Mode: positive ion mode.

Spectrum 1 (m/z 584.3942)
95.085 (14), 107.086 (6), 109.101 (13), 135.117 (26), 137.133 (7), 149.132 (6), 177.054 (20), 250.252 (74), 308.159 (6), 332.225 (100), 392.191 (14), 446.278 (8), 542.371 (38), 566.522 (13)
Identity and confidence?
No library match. Formula: undetermined. Low-mass fragments fit 149.132 C11H17+, 135.117 C10H15+, 109.101 C8H13+, 107.086 C8H11+, 95.085 C7H11+. Observed at 12.3 min.

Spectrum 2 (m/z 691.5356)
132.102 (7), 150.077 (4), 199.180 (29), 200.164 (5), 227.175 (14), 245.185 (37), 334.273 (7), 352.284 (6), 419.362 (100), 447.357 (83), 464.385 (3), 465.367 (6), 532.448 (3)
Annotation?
Ion formula probably C39H71N4O6+. Observed at 12.4 min.
Assigned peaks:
  465.367: C27H49N2O4+
  447.357: C27H47N2O3+
  419.362: C26H47N2O2+
  352.284: C21H38NO3+
  334.273: C21H36NO2+
  245.185: C12H25N2O3+
  227.175: C12H23N2O2+
  200.164: C11H22NO2+
  199.180: C11H23N2O+
  132.102: C6H14NO2+

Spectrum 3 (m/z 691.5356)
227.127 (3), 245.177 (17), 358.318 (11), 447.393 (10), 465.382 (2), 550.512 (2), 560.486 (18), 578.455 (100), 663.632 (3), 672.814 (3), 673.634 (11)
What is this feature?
Likely inorganic or metal-containing ion. A better scan would help confirm this. Observed at 12.4 min.

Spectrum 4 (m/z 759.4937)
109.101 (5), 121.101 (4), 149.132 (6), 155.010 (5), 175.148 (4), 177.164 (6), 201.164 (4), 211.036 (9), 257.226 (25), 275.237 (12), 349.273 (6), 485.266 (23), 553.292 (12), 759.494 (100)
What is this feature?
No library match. Candidate ion formulas, none certain: C44H72O8P+ (100% of fragment height). The first would be C44H71O8P as [M+H]+. Assuming C44H72O8P+: main product ions: 553.292 C29H46O8P+, 485.266 C25H42O7P+, 349.273 C22H37O3+, 275.237 C19H31O+, 257.226 C19H29+, 211.036 C6H12O6P+, 201.164 C15H21+, 177.164 C13H21+, 175.148 C13H19+, 155.010 C3H8O5P+, 149.132 C11H17+, 121.101 C9H13+, 109.101 C8H13+. Observed at 12.4 min.

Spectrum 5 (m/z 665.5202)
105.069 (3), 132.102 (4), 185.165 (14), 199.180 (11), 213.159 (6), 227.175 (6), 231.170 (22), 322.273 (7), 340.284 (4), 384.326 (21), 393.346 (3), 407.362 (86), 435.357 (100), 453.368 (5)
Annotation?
Ion C37H69N4O6+, likely [M+H]+ of C37H68N4O6; structure open. Observed at 12.4 min.
Assigned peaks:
  453.368: C26H49N2O4+
  435.357: C26H47N2O3+
  407.362: C25H47N2O2+
  384.326: C26H42NO+
  340.284: C20H38NO3+
  322.273: C20H36NO2+
  231.170: C11H23N2O3+
  227.175: C12H23N2O2+
  213.159: C11H21N2O2+
  199.180: C11H23N2O+
  185.165: C10H21N2O+

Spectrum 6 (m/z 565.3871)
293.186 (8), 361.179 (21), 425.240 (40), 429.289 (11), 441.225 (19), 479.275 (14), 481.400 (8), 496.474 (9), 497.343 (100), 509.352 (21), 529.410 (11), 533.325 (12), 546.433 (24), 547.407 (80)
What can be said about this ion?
Ion formula probably C36H53O5+. Much of the strong signal is not assigned to this ion. Observed at 12.4 min.

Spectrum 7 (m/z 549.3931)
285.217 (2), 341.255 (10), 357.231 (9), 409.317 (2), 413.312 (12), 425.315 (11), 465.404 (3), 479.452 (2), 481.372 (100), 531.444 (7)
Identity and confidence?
Ion formula probably C36H53O4+. A better scan would help confirm this. Observed at 12.4 min.

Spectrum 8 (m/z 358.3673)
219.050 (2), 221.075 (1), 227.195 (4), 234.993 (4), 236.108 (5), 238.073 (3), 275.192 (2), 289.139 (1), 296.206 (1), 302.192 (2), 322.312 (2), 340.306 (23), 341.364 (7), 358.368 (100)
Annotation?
Ion formula probably C22H48NO2+. Observed at 12.4 min.

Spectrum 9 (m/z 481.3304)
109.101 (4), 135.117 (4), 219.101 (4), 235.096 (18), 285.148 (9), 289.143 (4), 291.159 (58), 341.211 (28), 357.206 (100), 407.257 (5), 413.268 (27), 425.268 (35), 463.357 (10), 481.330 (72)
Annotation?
Ion formula probably C31H45O4+. Observed at 12.4 min.
Assigned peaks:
  481.330: C31H45O4+ (precursor)
  425.268: C27H37O4+ (C4H8 lost)
  413.268: C26H37O4+ (C5H8 lost)
  407.257: C27H35O3+ (C4H10O lost)
  357.206: C22H29O4+
  341.211: C22H29O3+
  291.159: C17H23O4+
  285.148: C18H21O3+
  235.096: C13H15O4+

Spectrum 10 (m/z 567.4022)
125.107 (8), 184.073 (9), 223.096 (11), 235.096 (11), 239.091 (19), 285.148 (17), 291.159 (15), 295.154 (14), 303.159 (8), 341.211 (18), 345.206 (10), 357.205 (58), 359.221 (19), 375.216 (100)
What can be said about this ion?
Ion C36H55O5+, likely [M+H]+ of C36H54O5; structure open. Observed at 12.4 min.
Candidates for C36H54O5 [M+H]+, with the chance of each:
  CCC(C)C(=O)C12C(=O)C3(CC=C(C)CCC=C(C)C)CC(CC(C(C)(C)O)C(CC=C(C)C)(C3=O)C1=O)C2(C)C (6%)
  CCC(C)C(=O)C1C(=O)C2(CC=C(C)C)OC(=O)C(CC=C(C)CCC=C(C)C)(CC(CC=C(C)C)C1(C)C)C2=O (4%)
  something else (90%)
Assigned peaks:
  375.216: C22H31O5+
  359.221: C22H31O4+
  357.205: C22H29O4+
  345.206: C21H29O4+
  341.211: C22H29O3+
  303.159: C18H23O4+
  295.154: C16H23O5+
  291.159: C17H23O4+
  285.148: C18H21O3+
  239.091: C12H15O5+
  235.096: C13H15O4+
  223.096: C12H15O4+

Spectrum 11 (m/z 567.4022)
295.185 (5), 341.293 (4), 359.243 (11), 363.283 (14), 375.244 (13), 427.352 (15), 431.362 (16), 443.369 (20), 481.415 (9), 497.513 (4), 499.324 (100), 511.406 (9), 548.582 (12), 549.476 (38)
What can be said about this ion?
Ion formula probably C36H55O5+. A better scan would help confirm this. Much of the strong signal is not assigned to this ion. Observed at 12.4 min.

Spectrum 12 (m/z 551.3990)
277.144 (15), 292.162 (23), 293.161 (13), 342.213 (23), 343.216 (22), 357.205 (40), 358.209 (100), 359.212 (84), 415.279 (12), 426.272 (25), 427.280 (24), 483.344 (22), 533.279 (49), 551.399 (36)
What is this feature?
Ion formula probably C36H53O4+. What was isolated is the M+2 isotope of that ion. Observed at 12.4 min.

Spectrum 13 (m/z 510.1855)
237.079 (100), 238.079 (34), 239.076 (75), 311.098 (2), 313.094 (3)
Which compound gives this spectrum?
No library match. Candidate ion formulas, none certain: C26H28N3O8+ (96% of fragment height). Observed at 12.5 min.

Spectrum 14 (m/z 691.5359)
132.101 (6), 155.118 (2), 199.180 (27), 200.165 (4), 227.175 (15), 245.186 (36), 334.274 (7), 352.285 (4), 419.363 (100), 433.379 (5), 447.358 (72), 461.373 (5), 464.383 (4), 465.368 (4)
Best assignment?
Ion formula probably C39H71N4O6+. Observed at 12.5 min.
Assigned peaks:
  461.373: C28H49N2O3+
  447.358: C27H47N2O3+
  433.379: C27H49N2O2+
  419.363: C26H47N2O2+
  352.285: C21H38NO3+
  334.274: C21H36NO2+
  245.186: C12H25N2O3+
  227.175: C12H23N2O2+
  200.165: C11H22NO2+
  199.180: C11H23N2O+
  132.101: C6H14NO2+

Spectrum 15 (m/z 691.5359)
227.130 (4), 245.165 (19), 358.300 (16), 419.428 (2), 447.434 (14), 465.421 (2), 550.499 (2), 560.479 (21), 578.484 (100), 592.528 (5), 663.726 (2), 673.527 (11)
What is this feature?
Likely inorganic or metal-containing ion. A better scan would help confirm this. Observed at 12.5 min.

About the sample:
Source given for the study: soil microbial community
Acquired on: LTQ Orbitrap Velos Pro
Study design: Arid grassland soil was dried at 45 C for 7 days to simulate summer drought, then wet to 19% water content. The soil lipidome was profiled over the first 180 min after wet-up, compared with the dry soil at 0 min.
Sample: material: arid grassland soil; method: LC-MS/MS positive mode, reversed-phase lipidomics; treatment: rewetting with water to 19% gravimetric water; time: 20 min after wet-up
Dataset: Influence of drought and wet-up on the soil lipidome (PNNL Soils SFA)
Tags: soil lipidomics, drought, wet-up
